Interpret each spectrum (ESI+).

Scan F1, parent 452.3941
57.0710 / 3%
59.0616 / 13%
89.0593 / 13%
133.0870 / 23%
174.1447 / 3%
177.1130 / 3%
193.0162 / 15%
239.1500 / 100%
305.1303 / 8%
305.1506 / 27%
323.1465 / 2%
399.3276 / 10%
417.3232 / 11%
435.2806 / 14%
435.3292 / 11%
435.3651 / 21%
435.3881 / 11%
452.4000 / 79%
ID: By mass alone: 133.0870 C6H13O3+, 89.0593 C4H9O2+, 59.0616 C2H7N2+. Eluted at 1.5 min.

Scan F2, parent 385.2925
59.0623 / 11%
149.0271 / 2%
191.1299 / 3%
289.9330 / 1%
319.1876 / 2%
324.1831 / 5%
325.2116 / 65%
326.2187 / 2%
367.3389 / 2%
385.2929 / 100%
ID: Best ion formula, uncertain: C20H42NaO5+. This ion alone may not settle the call. Eluted at 2.0 min.

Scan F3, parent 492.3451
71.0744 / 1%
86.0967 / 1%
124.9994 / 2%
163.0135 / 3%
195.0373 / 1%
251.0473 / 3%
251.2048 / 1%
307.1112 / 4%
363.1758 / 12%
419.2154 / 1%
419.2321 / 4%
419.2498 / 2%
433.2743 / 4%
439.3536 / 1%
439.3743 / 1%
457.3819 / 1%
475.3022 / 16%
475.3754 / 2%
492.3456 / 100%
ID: Precursor loses C3H9N to 433.2743. By mass alone: 86.0967 C5H12N+. Eluted at 2.4 min.

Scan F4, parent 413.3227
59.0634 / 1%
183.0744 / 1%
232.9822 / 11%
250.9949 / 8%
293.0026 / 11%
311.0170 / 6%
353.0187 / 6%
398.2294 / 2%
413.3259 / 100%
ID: Composition C22H46NaO5+; not identified further. This ion alone may not settle the call. Eluted at 2.8 min.

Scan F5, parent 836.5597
184.0754 / 9% (C12H10NO+)
429.3628 / 2%
568.5052 / 20%
595.4572 / 4% (C33H64NaO7+)
651.5417 / 5% (C36H75O9+ (loss of C5H9NNaO3P))
692.5018 / 23%
725.5380 / 2%
751.5728 / 100%
754.5505 / 13%
774.5674 / 6%
777.5184 / 3%
778.5286 / 10%
778.5618 / 4%
805.5043 / 5%
ID: Best ion formula, uncertain: C41H84NNaO12P+. This ion alone may not settle the call. Eluted at 6.2 min.

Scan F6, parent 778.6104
184.0721 / 5%
294.3144 / 4%
307.2983 / 4%
361.2726 / 20%
387.2892 / 100%
389.2957 / 4%
390.2760 / 3%
392.2943 / 45%
418.3095 / 13%
466.3252 / 2%
484.2797 / 4%
510.2909 / 9%
579.5307 / 11% (C35H72NaO4+ (loss of C9H13NO4))
637.5544 / 45%
720.5410 / 2%
720.5850 / 18%
743.6129 / 2%
760.5644 / 4%
ID: A weak lead: HexCer 38:1;O2, C44H85NO8, [M+Na]+. This ion alone may not settle the call. Eluted at 7.4 min.

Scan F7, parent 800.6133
125.0005 / 1%
184.0731 / 16% (C5H15NO4P+)
659.5479 / 1%
741.4917 / 1%
742.5280 / 1%
742.5867 / 1%
757.5059 / 3%
798.0397 / 1%
800.6172 / 100% (C45H87NO8P+ (precursor))
ID: Best ion formula, uncertain: C45H87NO8P+. Likely class: Glycerophospholipids. Eluted at 7.4 min.

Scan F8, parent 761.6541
184.0730 / 78% (C5H15NO4P+)
185.0764 / 8%
761.6465 / 100% (C43H90N2O6P+ (precursor))
ID: Ion C43H90N2O6P+, likely [M+H]+ of C43H89N2O6P; structure open. Eluted at 7.6 min.

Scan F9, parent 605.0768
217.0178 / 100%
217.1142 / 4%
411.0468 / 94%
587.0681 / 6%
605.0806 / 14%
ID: Ranked ion formulas (unconfirmed): C18H27N2O17P2+ (score 0.47, explains 95%). Eluted at 7.9 min.

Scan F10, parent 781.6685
59.0635 / 7%
184.0753 / 2%
184.9909 / 3%
579.5476 / 2%
598.4915 / 3%
598.5102 / 2%
619.5250 / 100% (C34H71N2O7+ (loss of C12H18))
620.5457 / 5% (C35H74NO7+ (loss of C11H15N))
661.5001 / 5%
675.4822 / 6%
719.4835 / 3%
721.4683 / 7%
721.4901 / 6%
721.5300 / 5%
721.5803 / 6%
722.5023 / 4%
764.6359 / 3%
781.6701 / 81% (C46H89N2O7+ (precursor))
ID: Best ion formula, uncertain: C46H89N2O7+. This ion alone may not settle the call. Eluted at 8.5 min.

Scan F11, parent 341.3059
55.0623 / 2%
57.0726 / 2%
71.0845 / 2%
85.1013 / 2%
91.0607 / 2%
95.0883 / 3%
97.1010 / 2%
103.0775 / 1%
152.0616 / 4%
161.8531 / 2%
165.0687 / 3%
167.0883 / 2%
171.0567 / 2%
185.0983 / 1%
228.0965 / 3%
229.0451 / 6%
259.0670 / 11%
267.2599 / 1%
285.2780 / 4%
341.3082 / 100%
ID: By mass alone: 97.1010 C7H13+, 85.1013 C6H13+. Eluted at 8.5 min.

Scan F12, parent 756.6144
100.1102 / 1%
184.0734 / 2% (C9H12O4+•)
337.2391 / 16% (C20H33O4+)
355.2469 / 2% (C20H35O5+)
355.2703 / 1%
483.3844 / 4% (C32H51O3+)
696.5602 / 3% (C44H74NO5+ (loss of C3H8O))
696.5746 / 6% (C45H76O5+•)
696.5953 / 18% (C45H78NO4+ (loss of C2H4O2))
696.6254 / 5%
756.6036 / 100%
ID: Best ion formula, uncertain: C47H82NO6+. Eluted at 9.3 min.

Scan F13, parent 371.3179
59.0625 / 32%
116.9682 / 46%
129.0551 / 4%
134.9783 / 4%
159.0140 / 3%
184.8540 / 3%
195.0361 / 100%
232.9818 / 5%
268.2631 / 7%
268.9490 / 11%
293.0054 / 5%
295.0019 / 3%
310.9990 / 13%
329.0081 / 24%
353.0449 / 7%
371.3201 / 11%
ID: Best ion formula, uncertain: C22H43O4+. This spectrum alone may not be enough to confirm it. Some main peaks are unassigned, so the spectrum may be mixed. Eluted at 14.8 min.

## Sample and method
Organism or sample type: Homo sapiens
Clinical group: bipolar disorder (type I)
Method: positive mode QTOF
Material: fasted plasma
Project: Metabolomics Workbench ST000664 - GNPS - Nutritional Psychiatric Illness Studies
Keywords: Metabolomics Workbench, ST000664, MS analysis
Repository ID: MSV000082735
